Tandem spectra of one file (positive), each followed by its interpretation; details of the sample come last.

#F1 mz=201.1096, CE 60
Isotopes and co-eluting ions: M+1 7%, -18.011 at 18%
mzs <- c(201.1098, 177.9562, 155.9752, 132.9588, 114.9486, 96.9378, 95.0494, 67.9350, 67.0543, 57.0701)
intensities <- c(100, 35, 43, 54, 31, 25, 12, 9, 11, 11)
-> Best ion formula, uncertain: C8H18NaO4+. Some main peaks are unassigned, so the spectrum may be mixed. Retention time: 1.6 min.

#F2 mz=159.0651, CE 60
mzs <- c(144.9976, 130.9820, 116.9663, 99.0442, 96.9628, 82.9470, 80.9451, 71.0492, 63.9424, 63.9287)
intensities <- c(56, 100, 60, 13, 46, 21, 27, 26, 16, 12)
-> Best ion formula, uncertain: C7H11O4+. Some main peaks are unassigned, so the spectrum may be mixed. The spectrum may be mixed. Retention time: 1.9 min.

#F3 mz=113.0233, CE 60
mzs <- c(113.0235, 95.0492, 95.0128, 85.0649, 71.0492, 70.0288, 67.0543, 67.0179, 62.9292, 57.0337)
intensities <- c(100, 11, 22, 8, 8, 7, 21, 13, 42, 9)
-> C5H5O3+; most likely C5H4O3 as [M+H]+. No structure assigned. The spectrum may be mixed. Retention time: 2.0 min.

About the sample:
Sample origin: Cormus domestica
Instrument: Thermo Q Exactive Orbitrap
Run details: method: positive mode, data-dependent top5 MS2; extract: ethanol:water 4:1; time: T3 (ripening stage 3); material: fruit; chromatography: Reversed phase; ACQUITY UPLC BEH C18 (100 x 2.1mm,1.7um)
Data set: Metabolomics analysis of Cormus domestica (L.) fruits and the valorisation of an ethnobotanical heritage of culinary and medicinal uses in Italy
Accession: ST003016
